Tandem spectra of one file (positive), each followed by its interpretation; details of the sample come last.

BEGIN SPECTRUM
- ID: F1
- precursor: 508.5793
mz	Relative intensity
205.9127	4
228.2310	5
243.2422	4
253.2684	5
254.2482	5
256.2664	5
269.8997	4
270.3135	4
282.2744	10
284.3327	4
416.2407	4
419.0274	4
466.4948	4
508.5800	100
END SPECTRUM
Tentative composition C35H74N+. This scan alone may not settle the call. Retention 741 s.

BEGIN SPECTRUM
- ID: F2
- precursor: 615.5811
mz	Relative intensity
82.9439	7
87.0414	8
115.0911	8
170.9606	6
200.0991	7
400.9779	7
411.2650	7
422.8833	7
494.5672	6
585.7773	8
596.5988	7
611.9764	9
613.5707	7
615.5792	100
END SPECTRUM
Tentative composition C38H76N2NaO2+. Another ion of the same compound would help confirm this. Retention 786 s.

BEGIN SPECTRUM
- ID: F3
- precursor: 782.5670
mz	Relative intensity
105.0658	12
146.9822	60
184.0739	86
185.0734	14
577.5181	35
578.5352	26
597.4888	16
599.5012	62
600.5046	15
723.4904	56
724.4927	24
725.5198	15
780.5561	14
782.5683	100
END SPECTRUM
Tentative composition C42H82NNaO8P+. Class: Glycerophospholipids. Estimated probability 0.77. Retention 791 s.
Peak assignments: 146.9822 C2H5NaO4P+ | 723.4904 C39H73NaO8P+ (loss of C3H9N) | 782.5683 C42H82NNaO8P+ precursor

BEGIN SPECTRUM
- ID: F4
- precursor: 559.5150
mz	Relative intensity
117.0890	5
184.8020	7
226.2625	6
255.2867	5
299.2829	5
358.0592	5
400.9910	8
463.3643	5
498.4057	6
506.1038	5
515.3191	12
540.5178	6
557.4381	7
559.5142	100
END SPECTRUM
Tentative composition C34H68N2NaO2+. Another ion of the same compound would help confirm this. Retention 659 s.

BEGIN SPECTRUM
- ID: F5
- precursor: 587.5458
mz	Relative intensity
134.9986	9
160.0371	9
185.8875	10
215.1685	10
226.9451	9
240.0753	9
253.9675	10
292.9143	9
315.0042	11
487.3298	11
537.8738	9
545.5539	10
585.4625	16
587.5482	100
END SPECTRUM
Tentative composition C36H72N2NaO2+. Another ion of the same compound would help confirm this. Retention 685 s.

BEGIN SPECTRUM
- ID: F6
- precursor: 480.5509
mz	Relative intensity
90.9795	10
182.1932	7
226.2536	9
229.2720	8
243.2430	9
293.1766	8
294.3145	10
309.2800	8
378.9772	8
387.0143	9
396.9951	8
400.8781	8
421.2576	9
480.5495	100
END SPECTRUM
Tentative composition C33H70N+. Retention 768 s.

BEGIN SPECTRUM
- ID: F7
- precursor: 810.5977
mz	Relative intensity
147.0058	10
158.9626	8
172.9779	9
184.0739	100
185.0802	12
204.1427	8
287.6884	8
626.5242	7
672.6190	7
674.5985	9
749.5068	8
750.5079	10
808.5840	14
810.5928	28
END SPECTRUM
Probably PC 38:4, C46H84NO8P, as [M+H]+. Estimated probability 0.74. Retention 782 s.
Peak assignments: 147.0058 CH8O6P+ | 626.5242 C37H73NO4P+ (loss of C9H12O4) | 810.5928 C46H85NO8P+ precursor

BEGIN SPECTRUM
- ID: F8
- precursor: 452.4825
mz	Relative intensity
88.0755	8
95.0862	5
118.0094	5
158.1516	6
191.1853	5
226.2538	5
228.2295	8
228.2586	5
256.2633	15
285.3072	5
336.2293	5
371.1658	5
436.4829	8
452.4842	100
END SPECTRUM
Tentative composition C30H62NO+. Retention 649 s.

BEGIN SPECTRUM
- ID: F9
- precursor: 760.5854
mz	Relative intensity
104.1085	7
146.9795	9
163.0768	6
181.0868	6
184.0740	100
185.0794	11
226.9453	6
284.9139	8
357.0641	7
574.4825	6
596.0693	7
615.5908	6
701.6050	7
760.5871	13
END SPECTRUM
Probably PC 34:1, C42H82NO8P, as [M+H]+. Estimated probability 0.74. Retention 754 s.
Peak assignments: 163.0768 C10H11O2+ | 181.0868 C10H13O3+ | 615.5908 C38H79O5+ (loss of C4H4NO3P) | 760.5871 C42H83NO8P+ precursor

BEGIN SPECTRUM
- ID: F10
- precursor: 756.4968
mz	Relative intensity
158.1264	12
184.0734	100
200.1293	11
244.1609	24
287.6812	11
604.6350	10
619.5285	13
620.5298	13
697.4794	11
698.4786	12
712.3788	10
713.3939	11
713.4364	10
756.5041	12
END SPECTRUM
A weak lead: LPC 36:10, C44H70NO7P, [M+H]+. Estimated probability 0.57. Retention 660 s.
Peak assignments: 200.1293 C10H18NO3+ | 756.5041 C44H71NO7P+ precursor

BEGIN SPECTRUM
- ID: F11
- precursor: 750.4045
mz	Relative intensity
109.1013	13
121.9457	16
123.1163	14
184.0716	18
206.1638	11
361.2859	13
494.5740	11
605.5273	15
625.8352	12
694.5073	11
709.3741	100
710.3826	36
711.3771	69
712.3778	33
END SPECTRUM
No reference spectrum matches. Formula: undetermined. Fragments with one fitting formula: 109.1013 C8H13+. Retention 661 s.

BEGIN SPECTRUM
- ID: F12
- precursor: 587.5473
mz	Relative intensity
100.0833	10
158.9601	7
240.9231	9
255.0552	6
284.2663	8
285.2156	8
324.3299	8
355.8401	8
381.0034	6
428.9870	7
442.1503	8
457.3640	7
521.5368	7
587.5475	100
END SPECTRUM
Tentative composition C36H72N2NaO2+. Another ion of the same compound would help confirm this. Retention 652 s.

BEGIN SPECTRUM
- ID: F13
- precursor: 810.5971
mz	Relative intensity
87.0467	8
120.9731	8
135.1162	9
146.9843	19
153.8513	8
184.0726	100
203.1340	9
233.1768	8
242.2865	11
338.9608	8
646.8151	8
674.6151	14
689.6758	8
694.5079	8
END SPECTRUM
Probably PC 38:4, C46H84NO8P, as [M+H]+. Estimated probability 0.74. Retention 759 s.
Peak assignments: 135.1162 C10H15+ | 146.9843 C4H4O4P+

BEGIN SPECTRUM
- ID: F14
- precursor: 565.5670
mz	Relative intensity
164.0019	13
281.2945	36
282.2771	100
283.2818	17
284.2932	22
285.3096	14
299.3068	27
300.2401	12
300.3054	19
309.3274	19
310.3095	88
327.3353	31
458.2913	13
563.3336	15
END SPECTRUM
Tentative composition C36H73N2O2+. Estimated probability 0.64. Retention 649 s.
Candidates for C36H72N2O2 [M+H]+, with the chance of each: N-[2-(hexadecanoylamino)ethyl]octadecanamide, CCCCCCCCCCCCCCCCCC(=O)NCCNC(=O)CCCCCCCCCCCCCCC: 0.32 | N-[4-(hexadecanoylamino)butyl]hexadecanamide, CCCCCCCCCCCCCCCC(=O)NCCCCNC(=O)CCCCCCCCCCCCCCC: 0.08 | something else: 0.60
Peak assignments: 281.2945 C18H37N2+ | 282.2771 C18H36NO+ | 284.2932 C18H38NO+ | 299.3068 C18H39N2O+ | 309.3274 C20H41N2+ | 310.3095 C20H40NO+ | 327.3353 C20H43N2O+

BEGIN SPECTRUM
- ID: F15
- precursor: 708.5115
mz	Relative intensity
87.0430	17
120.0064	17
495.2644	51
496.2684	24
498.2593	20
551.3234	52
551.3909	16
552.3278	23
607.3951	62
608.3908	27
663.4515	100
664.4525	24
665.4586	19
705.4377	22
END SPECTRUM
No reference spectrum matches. Formula: undetermined. Losses from the precursor: C2H7N to 663.4515. Fragments with one fitting formula: 87.0430 C4H7O2+. Retention 775 s.

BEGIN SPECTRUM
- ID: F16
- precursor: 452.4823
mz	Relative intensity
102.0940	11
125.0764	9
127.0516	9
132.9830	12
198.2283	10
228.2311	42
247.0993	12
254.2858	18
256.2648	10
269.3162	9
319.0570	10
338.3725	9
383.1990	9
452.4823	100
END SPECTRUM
Tentative composition C30H62NO+. Retention 680 s.

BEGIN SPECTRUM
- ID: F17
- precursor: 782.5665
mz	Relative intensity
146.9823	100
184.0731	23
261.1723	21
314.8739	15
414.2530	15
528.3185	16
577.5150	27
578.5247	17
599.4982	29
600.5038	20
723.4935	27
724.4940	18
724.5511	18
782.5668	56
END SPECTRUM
A weak lead: PC O-34:2;O, C42H82NO8P, [M+Na]+. Estimated probability 0.64. Retention 711 s.
Peak assignments: 146.9823 C2H5NaO4P+ | 723.4935 C39H73NaO8P+ (loss of C3H9N) | 724.4940 C38H72NNaO8P+ (loss of C4H10) | 782.5668 C42H82NNaO8P+ precursor

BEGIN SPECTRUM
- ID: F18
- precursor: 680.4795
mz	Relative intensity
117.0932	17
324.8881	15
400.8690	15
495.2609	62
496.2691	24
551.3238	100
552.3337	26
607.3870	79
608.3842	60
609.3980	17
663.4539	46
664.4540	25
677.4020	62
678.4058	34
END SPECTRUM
Tentative composition C42H67NO4P+. Retention 776 s.

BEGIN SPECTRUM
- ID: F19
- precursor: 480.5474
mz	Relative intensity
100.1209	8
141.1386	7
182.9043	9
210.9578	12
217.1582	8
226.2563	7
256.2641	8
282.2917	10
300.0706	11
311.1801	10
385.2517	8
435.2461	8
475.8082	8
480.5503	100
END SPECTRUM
Tentative composition C33H70N+. This scan alone may not settle the call. Retention 738 s.

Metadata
Instrument: maXis
Run type: blank
Study: CF Strains ASM Media
Tags: Cystic Fibrosis, isolates, pathogen
Repository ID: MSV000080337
